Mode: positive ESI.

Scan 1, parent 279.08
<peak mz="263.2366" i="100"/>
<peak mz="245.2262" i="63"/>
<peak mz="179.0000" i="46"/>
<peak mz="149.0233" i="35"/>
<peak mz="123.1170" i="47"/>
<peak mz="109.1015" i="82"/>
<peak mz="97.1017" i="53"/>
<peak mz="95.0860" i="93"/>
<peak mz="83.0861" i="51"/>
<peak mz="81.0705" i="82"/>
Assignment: Fragments with one fitting formula: 109.1015 C8H13+, 97.1017 C7H13+, 95.0860 C7H11+, 83.0861 C6H11+, 81.0705 C6H9+. RT 32.0 min.

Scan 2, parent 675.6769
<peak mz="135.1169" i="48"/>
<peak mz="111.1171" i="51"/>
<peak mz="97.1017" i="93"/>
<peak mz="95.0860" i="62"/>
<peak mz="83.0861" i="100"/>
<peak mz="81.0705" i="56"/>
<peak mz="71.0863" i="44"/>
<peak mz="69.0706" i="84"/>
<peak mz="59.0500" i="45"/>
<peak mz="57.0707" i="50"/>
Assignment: Fragments with one fitting formula: 135.1169 C10H15+, 111.1171 C8H15+, 97.1017 C7H13+, 95.0860 C7H11+, 83.0861 C6H11+, 81.0705 C6H9+, 71.0863 C5H11+, 69.0706 C5H9+, 59.0500 C3H7O+, 57.0707 C4H9+. RT 32.0 min.

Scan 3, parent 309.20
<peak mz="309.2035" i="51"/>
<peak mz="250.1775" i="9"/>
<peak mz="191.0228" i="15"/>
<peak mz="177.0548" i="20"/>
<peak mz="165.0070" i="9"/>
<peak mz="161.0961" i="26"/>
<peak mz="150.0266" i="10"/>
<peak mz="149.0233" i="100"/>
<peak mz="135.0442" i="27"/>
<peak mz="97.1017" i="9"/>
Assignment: Fragments with one fitting formula: 97.1017 C7H13+. RT 32.0 min.

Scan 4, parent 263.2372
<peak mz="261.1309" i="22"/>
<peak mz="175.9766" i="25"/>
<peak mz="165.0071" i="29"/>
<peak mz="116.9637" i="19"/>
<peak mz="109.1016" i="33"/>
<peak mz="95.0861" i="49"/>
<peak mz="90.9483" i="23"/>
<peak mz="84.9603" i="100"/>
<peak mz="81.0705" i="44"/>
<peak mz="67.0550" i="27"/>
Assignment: Fragments with one fitting formula: 109.1016 C8H13+, 95.0861 C7H11+, 81.0705 C6H9+, 67.0550 C5H7+. RT 32.0 min.

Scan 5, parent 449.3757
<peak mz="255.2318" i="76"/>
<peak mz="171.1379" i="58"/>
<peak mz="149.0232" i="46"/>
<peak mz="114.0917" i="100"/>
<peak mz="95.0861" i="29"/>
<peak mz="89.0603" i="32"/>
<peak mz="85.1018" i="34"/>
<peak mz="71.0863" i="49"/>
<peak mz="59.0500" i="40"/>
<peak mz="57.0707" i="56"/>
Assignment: Fragments with one fitting formula: 114.0917 C6H12NO+, 95.0861 C7H11+, 89.0603 C4H9O2+, 85.1018 C6H13+, 71.0863 C5H11+, 59.0500 C3H7O+, 57.0707 C4H9+. Commonly read as 89.0603 (polyethylene glycol unit), though other structures fit. RT 32.0 min.

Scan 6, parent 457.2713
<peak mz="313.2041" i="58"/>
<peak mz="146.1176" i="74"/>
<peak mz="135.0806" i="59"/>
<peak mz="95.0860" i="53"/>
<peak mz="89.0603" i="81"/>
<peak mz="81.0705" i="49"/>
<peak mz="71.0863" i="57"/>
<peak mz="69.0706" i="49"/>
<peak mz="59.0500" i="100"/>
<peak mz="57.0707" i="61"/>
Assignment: Fragments with one fitting formula: 95.0860 C7H11+, 89.0603 C4H9O2+, 81.0705 C6H9+, 71.0863 C5H11+, 69.0706 C5H9+, 59.0500 C3H7O+, 57.0707 C4H9+. Commonly read as 89.0603 (polyethylene glycol unit), though other structures fit. RT 32.0 min.

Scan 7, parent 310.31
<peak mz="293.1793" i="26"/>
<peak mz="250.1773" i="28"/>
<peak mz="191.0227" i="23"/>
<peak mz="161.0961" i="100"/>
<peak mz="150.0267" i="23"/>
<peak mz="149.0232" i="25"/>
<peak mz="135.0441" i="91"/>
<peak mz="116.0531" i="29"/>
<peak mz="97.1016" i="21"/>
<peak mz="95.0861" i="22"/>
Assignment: Fragments with one fitting formula: 97.1016 C7H13+, 95.0861 C7H11+. RT 32.0 min.

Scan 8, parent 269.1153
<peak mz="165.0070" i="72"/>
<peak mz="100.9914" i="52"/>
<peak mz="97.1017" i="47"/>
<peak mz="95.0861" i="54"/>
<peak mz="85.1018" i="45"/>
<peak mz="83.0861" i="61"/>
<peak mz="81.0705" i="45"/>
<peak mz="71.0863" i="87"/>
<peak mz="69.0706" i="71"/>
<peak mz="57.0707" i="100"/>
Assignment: Fragments with one fitting formula: 97.1017 C7H13+, 95.0861 C7H11+, 85.1018 C6H13+, 83.0861 C6H11+, 81.0705 C6H9+, 71.0863 C5H11+, 69.0706 C5H9+. RT 32.0 min.

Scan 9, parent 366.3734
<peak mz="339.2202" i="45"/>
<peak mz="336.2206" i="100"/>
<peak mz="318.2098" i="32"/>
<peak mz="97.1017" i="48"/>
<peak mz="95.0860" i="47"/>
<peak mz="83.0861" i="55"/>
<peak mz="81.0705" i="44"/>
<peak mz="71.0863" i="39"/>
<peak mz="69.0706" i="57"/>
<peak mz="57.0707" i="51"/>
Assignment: Fragments with one fitting formula: 97.1017 C7H13+, 95.0860 C7H11+, 83.0861 C6H11+, 81.0705 C6H9+, 71.0863 C5H11+, 69.0706 C5H9+, 57.0707 C4H9+. RT 32.0 min.

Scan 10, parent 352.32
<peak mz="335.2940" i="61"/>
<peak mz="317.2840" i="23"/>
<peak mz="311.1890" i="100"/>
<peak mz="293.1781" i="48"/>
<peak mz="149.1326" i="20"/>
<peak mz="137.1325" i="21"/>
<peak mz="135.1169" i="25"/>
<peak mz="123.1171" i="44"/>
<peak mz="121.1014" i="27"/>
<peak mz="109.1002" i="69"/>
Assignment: Fragments with one fitting formula: 149.1326 C11H17+, 137.1325 C10H17+, 135.1169 C10H15+, 123.1171 C9H15+, 121.1014 C9H13+. RT 32.0 min.

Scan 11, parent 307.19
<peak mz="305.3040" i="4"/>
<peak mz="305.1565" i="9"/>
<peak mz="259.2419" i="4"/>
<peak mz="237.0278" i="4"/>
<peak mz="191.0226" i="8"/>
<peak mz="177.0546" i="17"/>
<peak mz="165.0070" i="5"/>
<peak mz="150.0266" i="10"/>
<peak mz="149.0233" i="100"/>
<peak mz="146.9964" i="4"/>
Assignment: No confident match or formula. RT 32.0 min.

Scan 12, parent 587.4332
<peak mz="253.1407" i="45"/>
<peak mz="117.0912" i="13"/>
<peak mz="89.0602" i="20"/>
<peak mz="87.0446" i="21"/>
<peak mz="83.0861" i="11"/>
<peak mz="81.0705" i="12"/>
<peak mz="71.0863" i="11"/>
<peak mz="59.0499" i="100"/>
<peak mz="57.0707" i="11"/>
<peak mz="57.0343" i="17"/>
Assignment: Fragments with one fitting formula: 117.0912 C6H13O2+, 89.0602 C4H9O2+, 87.0446 C4H7O2+, 83.0861 C6H11+, 81.0705 C6H9+, 71.0863 C5H11+, 59.0499 C3H7O+, 57.0707 C4H9+, 57.0343 C3H5O+. Commonly read as 89.0602 (polyethylene glycol unit), though other structures fit. RT 32.0 min.

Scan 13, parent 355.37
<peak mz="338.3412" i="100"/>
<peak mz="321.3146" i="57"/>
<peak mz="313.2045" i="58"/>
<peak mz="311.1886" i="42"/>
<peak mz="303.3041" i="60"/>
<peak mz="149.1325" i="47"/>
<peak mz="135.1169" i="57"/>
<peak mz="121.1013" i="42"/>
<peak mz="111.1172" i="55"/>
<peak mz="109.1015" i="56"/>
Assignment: Fragments with one fitting formula: 149.1325 C11H17+, 135.1169 C10H15+, 121.1013 C9H13+, 111.1172 C8H15+, 109.1015 C8H13+. RT 32.0 min.

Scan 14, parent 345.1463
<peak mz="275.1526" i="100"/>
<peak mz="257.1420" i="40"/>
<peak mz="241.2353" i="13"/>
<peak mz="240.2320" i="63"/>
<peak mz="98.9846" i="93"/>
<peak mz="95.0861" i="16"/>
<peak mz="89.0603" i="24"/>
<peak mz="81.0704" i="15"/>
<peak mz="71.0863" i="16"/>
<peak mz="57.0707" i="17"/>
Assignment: Fragments with one fitting formula: 95.0861 C7H11+, 89.0603 C4H9O2+, 81.0704 C6H9+, 71.0863 C5H11+, 57.0707 C4H9+. Commonly read as 89.0603 (polyethylene glycol unit), though other structures fit. RT 32.0 min.

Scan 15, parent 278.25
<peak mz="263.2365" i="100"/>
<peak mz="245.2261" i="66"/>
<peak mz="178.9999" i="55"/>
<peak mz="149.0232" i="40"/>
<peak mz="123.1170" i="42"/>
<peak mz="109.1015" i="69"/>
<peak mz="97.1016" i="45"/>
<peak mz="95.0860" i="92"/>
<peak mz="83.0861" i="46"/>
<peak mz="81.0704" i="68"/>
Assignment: Fragments with one fitting formula: 109.1015 C8H13+, 97.1016 C7H13+, 95.0860 C7H11+, 83.0861 C6H11+, 81.0704 C6H9+. RT 32.0 min.

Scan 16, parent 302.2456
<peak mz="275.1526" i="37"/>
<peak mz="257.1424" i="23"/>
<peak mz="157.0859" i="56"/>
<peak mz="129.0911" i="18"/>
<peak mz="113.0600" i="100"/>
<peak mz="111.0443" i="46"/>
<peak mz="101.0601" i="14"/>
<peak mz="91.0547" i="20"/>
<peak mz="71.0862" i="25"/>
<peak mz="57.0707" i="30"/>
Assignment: Fragments with one fitting formula: 113.0600 C6H9O2+, 101.0601 C5H9O2+, 91.0547 C7H7+, 71.0862 C5H11+, 57.0707 C4H9+. Commonly read as 91.0547 (benzyl or tropylium), though other structures fit. RT 32.0 min.

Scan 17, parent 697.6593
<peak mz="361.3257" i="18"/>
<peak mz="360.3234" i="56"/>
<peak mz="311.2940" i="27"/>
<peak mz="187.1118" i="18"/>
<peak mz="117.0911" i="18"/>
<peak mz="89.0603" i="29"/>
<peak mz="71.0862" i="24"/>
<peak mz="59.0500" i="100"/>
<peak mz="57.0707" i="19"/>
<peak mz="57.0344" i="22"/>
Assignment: Fragments with one fitting formula: 117.0911 C6H13O2+, 89.0603 C4H9O2+, 71.0862 C5H11+, 59.0500 C3H7O+, 57.0707 C4H9+. Commonly read as 89.0603 (polyethylene glycol unit), though other structures fit. RT 32.0 min.

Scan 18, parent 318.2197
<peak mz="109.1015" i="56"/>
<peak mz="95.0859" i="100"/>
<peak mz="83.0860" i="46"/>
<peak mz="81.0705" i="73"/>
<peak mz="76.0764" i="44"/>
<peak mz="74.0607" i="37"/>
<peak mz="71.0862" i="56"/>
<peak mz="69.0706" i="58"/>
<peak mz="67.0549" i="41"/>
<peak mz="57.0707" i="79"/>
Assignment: Fragments with one fitting formula: 109.1015 C8H13+, 95.0859 C7H11+, 83.0860 C6H11+, 81.0705 C6H9+, 76.0764 C3H10NO+, 74.0607 C3H8NO+, 71.0862 C5H11+, 69.0706 C5H9+, 67.0549 C5H7+, 57.0707 C4H9+. RT 32.0 min.

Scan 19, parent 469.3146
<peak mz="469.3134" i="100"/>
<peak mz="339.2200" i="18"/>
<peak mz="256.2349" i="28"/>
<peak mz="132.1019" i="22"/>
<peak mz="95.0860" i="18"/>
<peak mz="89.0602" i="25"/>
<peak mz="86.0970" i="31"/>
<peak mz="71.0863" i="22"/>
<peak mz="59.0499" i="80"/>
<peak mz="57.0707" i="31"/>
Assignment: Fragments with one fitting formula: 95.0860 C7H11+, 89.0602 C4H9O2+, 86.0970 C5H12N+, 71.0863 C5H11+, 59.0499 C3H7O+, 57.0707 C4H9+. Commonly read as 89.0602 (polyethylene glycol unit), 86.0970 (leucine or isoleucine immonium), though other structures fit. RT 32.0 min.

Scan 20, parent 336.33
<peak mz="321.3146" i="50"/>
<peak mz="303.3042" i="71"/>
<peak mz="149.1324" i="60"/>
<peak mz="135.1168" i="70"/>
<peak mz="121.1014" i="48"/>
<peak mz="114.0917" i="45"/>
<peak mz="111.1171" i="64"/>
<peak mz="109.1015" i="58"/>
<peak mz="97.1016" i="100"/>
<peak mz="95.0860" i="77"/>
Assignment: Fragments with one fitting formula: 135.1168 C10H15+, 121.1014 C9H13+, 114.0917 C6H12NO+, 111.1171 C8H15+, 109.1015 C8H13+, 97.1016 C7H13+, 95.0860 C7H11+. RT 32.1 min.

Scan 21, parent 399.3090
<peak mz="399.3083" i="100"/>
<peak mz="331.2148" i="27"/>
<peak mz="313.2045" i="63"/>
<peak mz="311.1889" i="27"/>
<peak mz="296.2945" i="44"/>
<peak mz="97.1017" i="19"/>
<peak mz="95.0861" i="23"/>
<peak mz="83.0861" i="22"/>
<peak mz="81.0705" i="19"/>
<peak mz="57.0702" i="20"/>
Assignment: Fragments with one fitting formula: 97.1017 C7H13+, 95.0861 C7H11+, 83.0861 C6H11+, 81.0705 C6H9+, 57.0702 C4H9+. RT 32.1 min.

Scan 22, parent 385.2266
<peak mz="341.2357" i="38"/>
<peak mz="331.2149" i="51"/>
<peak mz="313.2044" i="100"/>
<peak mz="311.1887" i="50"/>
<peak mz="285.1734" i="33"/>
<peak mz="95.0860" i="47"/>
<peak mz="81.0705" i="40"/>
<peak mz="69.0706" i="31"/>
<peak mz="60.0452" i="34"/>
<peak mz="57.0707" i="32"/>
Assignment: Fragments with one fitting formula: 95.0860 C7H11+, 81.0705 C6H9+, 69.0706 C5H9+, 60.0452 C2H6NO+, 57.0707 C4H9+. RT 32.1 min.

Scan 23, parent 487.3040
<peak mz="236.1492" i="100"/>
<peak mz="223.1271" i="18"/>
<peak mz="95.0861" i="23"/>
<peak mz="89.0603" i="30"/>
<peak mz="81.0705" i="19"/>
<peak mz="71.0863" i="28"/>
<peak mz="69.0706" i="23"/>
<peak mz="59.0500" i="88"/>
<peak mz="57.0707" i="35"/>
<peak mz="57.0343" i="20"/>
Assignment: Fragments with one fitting formula: 95.0861 C7H11+, 89.0603 C4H9O2+, 81.0705 C6H9+, 71.0863 C5H11+, 69.0706 C5H9+, 59.0500 C3H7O+, 57.0707 C4H9+, 57.0343 C3H5O+. Commonly read as 89.0603 (polyethylene glycol unit), though other structures fit. RT 32.1 min.

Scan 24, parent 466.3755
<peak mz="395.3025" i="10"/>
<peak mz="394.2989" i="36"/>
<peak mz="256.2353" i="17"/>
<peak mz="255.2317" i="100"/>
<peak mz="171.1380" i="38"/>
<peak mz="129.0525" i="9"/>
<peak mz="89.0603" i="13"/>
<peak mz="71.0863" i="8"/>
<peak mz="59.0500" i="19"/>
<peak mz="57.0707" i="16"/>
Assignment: Fragments with one fitting formula: 89.0603 C4H9O2+, 71.0863 C5H11+, 59.0500 C3H7O+. RT 32.1 min.

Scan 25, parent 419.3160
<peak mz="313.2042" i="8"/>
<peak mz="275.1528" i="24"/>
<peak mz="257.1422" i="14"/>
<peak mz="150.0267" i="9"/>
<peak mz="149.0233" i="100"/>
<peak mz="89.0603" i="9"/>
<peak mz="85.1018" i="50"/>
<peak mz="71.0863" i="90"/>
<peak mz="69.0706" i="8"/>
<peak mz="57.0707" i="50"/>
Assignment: Fragments with one fitting formula: 89.0603 C4H9O2+, 85.1018 C6H13+, 71.0863 C5H11+, 69.0706 C5H9+, 57.0707 C4H9+. RT 32.1 min.

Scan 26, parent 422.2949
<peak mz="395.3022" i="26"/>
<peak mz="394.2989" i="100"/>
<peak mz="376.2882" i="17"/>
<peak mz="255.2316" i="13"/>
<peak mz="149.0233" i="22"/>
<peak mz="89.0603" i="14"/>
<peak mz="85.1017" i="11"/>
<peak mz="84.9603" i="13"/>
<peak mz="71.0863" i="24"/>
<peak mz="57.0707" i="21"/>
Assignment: Fragments with one fitting formula: 89.0603 C4H9O2+, 85.1017 C6H13+, 71.0863 C5H11+, 57.0707 C4H9+. RT 32.1 min.

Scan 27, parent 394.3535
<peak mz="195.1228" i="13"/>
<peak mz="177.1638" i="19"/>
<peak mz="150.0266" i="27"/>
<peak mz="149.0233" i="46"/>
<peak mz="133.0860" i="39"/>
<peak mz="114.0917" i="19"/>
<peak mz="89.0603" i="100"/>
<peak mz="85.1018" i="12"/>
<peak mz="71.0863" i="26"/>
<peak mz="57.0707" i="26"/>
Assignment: Fragments with one fitting formula: 114.0917 C6H12NO+, 89.0603 C4H9O2+, 85.1018 C6H13+, 71.0863 C5H11+, 57.0707 C4H9+. Commonly read as 89.0603 (polyethylene glycol unit), though other structures fit. RT 32.1 min.

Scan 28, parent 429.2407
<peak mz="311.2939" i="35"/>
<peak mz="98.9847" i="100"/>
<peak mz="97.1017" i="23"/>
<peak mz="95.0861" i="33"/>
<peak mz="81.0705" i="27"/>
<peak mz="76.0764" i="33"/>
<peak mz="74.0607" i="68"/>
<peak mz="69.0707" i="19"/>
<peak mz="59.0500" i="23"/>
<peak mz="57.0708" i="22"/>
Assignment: Fragments with one fitting formula: 97.1017 C7H13+, 95.0861 C7H11+, 81.0705 C6H9+, 76.0764 C3H10NO+, 74.0607 C3H8NO+, 69.0707 C5H9+, 59.0500 C3H7O+. RT 32.1 min.

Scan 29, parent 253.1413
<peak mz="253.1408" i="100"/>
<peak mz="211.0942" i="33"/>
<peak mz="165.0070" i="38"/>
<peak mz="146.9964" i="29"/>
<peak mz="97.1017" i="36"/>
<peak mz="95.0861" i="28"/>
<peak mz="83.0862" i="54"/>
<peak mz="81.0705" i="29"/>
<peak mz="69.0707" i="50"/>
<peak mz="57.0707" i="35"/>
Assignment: Fragments with one fitting formula: 97.1017 C7H13+, 95.0861 C7H11+, 83.0862 C6H11+, 81.0705 C6H9+, 69.0707 C5H9+. RT 32.2 min.

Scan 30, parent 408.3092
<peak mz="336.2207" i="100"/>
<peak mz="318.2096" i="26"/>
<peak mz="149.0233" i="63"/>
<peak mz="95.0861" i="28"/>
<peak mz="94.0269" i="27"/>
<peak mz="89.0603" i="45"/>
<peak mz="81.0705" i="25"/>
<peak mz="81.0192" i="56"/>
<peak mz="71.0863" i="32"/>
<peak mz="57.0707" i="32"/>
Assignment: Fragments with one fitting formula: 95.0861 C7H11+, 89.0603 C4H9O2+, 81.0705 C6H9+, 71.0863 C5H11+, 57.0707 C4H9+. Commonly read as 89.0603 (polyethylene glycol unit), though other structures fit. RT 32.2 min.

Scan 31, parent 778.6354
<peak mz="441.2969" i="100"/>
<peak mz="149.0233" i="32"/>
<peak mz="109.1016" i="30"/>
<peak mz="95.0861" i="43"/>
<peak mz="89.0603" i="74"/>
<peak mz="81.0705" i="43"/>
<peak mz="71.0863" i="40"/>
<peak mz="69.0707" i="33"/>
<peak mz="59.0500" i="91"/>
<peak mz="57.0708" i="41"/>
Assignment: Fragments with one fitting formula: 109.1016 C8H13+, 95.0861 C7H11+, 89.0603 C4H9O2+, 81.0705 C6H9+, 71.0863 C5H11+, 69.0707 C5H9+, 59.0500 C3H7O+. Commonly read as 89.0603 (polyethylene glycol unit), though other structures fit. RT 32.3 min.

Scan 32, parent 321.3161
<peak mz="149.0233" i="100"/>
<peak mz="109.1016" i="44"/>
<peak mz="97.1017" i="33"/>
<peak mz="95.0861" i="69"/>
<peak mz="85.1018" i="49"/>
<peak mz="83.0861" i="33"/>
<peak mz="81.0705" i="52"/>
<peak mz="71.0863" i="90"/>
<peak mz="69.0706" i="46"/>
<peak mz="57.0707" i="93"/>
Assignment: Fragments with one fitting formula: 109.1016 C8H13+, 97.1017 C7H13+, 95.0861 C7H11+, 85.1018 C6H13+, 83.0861 C6H11+, 81.0705 C6H9+, 71.0863 C5H11+, 69.0706 C5H9+, 57.0707 C4H9+. RT 32.3 min.

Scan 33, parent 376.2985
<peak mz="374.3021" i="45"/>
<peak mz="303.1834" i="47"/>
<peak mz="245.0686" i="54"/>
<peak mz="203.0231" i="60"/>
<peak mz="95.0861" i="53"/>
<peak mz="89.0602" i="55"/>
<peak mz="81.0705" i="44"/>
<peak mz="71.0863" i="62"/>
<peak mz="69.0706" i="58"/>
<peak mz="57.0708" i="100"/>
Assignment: Fragments with one fitting formula: 95.0861 C7H11+, 89.0602 C4H9O2+, 81.0705 C6H9+, 71.0863 C5H11+, 69.0706 C5H9+. Commonly read as 89.0602 (polyethylene glycol unit), though other structures fit. RT 32.3 min.

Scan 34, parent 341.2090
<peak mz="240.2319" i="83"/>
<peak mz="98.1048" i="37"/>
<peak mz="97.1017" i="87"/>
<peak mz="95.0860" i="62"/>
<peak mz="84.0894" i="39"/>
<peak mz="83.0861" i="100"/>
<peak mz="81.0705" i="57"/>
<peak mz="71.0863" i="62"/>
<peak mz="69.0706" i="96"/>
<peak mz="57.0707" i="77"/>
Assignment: Fragments with one fitting formula: 97.1017 C7H13+, 95.0860 C7H11+, 83.0861 C6H11+, 81.0705 C6H9+, 71.0863 C5H11+, 69.0706 C5H9+, 57.0707 C4H9+. RT 32.3 min.

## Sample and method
Organism or sample type: Theonella swinhoei
MS platform: Q Exactive
Preparation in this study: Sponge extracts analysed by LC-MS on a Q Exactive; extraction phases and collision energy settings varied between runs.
Dataset: Theonella swinhoei (white chemotype)
Repository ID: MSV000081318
